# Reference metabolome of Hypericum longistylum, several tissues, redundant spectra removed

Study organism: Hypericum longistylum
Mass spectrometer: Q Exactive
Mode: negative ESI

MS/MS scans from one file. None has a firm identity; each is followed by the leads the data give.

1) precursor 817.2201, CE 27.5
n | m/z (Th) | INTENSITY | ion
1 | 65.003 | 0.01 | 
2 | 107.014 | 0.03 | 
3 | 109.030 | 0.02 | 
4 | 121.030 | 0.02 | 
5 | 151.004 | 0.10 | 
6 | 163.004 | 0.02 | 
7 | 178.999 | 0.05 | 
8 | 227.035 | 0.02 | 
9 | 243.030 | 0.05 | C13H7O5-
10 | 245.046 | 0.02 | 
11 | 254.022 | 0.01 | 
12 | 255.030 | 0.16 | 
13 | 256.034 | 0.01 | 
14 | 271.025 | 0.28 | 
15 | 272.029 | 0.03 | 
16 | 273.041 | 0.01 | 
17 | 283.024 | 0.02 | 
18 | 300.028 | 0.56 | C15H8O7-•
19 | 301.035 | 0.45 | C15H9O7-
20 | 302.039 | 0.04 | 
21 | 447.093 | 1.00 | C21H19O11-
22 | 448.097 | 0.14 | 
Assignment: Ion C38H41O20-, likely [M+CH3COO]- of C36H38O18; structure open.

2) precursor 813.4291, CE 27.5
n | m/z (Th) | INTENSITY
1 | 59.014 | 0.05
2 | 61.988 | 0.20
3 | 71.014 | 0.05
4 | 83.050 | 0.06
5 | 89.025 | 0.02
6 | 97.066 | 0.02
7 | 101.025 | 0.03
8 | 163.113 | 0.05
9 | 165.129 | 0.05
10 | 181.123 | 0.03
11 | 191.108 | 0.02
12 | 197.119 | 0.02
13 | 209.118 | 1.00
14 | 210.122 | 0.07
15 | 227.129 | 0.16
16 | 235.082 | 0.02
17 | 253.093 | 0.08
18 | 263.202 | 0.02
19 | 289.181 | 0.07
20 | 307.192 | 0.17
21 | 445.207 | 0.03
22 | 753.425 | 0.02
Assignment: By mass alone: 165.129 C11H17O-, 83.050 C5H7O-, 59.014 C2H3O2-.

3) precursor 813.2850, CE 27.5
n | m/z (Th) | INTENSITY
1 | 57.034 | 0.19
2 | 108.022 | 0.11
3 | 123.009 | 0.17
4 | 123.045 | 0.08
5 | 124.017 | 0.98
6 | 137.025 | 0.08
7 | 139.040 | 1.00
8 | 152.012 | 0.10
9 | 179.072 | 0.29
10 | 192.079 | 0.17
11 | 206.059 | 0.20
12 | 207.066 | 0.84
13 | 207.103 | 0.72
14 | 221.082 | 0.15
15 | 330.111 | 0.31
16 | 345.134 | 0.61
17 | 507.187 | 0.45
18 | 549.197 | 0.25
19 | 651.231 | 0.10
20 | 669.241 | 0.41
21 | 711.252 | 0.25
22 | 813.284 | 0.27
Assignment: By mass alone: 139.040 C7H7O3-, 123.045 C7H7O2-, 57.034 C3H5O-.

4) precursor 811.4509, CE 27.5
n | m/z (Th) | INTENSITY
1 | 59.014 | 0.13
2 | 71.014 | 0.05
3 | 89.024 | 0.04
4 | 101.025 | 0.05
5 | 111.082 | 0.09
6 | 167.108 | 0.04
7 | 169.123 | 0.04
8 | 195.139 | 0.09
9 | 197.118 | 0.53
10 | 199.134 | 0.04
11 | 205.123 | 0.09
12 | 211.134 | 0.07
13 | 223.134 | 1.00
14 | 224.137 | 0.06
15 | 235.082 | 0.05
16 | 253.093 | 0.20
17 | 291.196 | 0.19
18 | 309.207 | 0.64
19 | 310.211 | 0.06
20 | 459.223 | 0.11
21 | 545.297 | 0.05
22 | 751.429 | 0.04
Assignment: By mass alone: 111.082 C7H11O-, 101.025 C4H5O3-, 59.014 C2H3O2-.

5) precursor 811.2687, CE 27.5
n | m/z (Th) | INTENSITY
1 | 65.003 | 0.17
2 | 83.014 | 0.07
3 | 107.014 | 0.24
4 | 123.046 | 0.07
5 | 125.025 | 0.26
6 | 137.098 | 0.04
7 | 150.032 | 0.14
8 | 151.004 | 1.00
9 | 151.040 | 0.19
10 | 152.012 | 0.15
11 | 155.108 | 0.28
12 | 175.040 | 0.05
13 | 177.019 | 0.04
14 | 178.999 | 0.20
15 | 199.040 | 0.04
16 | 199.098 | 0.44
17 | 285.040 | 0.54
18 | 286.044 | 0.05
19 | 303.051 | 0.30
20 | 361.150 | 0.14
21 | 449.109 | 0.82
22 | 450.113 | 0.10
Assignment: By mass alone: 155.108 C9H15O2-, 125.025 C6H5O3-, 123.046 C7H7O2-, 83.014 C4H3O2-.

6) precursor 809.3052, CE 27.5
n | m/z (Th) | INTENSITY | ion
1 | 93.035 | 0.05 | C6H5O-
2 | 121.030 | 0.06 | C7H5O2-
3 | 122.038 | 0.16 | C7H6O2-•
4 | 136.017 | 0.06 | 
5 | 137.025 | 0.05 | C7H5O3-
6 | 149.025 | 0.32 | C8H5O3-
7 | 149.061 | 0.04 | 
8 | 150.032 | 1.00 | C8H6O3-•
9 | 151.040 | 0.19 | C8H7O3-
10 | 164.048 | 0.07 | 
11 | 165.056 | 0.94 | C9H9O3-
12 | 166.027 | 0.06 | 
13 | 166.059 | 0.04 | 
14 | 179.072 | 0.09 | C10H11O3-
15 | 180.043 | 0.06 | 
16 | 181.051 | 0.08 | C9H9O4-
17 | 195.066 | 0.50 | C10H11O4-
18 | 417.156 | 0.09 | C22H25O8-
19 | 565.208 | 0.18 | C31H33O10-
20 | 566.212 | 0.04 | 
21 | 613.231 | 0.05 | C32H37O12-
22 | 713.262 | 0.08 | C40H41O12-
Assignment: [M-H]- of C42H50O16; a weak lead is COc1cc(C(O)C(CO)Oc2c(OC)cc(C3OCC4C(c5cc(OC)c(OC(CO)C(O)c6ccc(O)c(OC)c6)c(OC)c5)OCC34)cc2OC)ccc1O or something close to it.
Ranked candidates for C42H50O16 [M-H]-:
COc1cc(C(O)C(CO)Oc2c(OC)cc(C3OCC4C(c5cc(OC)c(OC(CO)C(O)c6ccc(O)c(OC)c6)c(OC)c5)OCC34)cc2OC)ccc1O 0.17
COc1cc(C(O)C(CO)Oc2ccc(C(O)C(CO)Oc3c(OC)cc(C4OCC5C(c6cc(OC)c(O)c(OC)c6)OCC45)cc3OC)cc2OC)ccc1O 0.08
COc1cc(C(O)C(CO)Oc2c(OC)cc(C3OCC4C(c5cc(OC)c(OC(CO)C(O)c6cccc(O)c6OC)c(OC)c5)OCC34)cc2OC)ccc1O 0.03
something else 0.72

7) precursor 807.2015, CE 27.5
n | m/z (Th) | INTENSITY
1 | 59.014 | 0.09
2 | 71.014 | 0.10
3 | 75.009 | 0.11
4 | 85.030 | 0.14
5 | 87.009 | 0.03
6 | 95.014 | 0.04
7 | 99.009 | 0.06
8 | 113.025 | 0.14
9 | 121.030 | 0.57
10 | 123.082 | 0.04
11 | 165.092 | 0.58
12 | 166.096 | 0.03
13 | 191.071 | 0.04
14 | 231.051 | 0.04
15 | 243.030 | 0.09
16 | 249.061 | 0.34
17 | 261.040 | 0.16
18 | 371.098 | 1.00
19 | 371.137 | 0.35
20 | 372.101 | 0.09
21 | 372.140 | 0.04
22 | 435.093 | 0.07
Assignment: By mass alone: 113.025 C5H5O3-, 99.009 C4H3O3-, 85.030 C4H5O2-, 75.009 C2H3O3-, 71.014 C3H3O2-, 59.014 C2H3O2-.

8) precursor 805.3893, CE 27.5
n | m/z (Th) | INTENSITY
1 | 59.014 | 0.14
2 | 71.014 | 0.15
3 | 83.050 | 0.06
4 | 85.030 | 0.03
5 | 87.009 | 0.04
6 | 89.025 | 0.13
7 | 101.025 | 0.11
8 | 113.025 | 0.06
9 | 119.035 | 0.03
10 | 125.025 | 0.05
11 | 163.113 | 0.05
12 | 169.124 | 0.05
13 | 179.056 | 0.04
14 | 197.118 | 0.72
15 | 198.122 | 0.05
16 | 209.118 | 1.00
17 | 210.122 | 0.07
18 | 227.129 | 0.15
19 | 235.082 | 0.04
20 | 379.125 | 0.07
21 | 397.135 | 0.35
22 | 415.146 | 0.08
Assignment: By mass alone: 169.124 C10H17O2-, 125.025 C6H5O3-, 113.025 C5H5O3-, 101.025 C4H5O3-, 89.025 C3H5O3-, 83.050 C5H7O-, 71.014 C3H3O2-, 59.014 C2H3O2-.
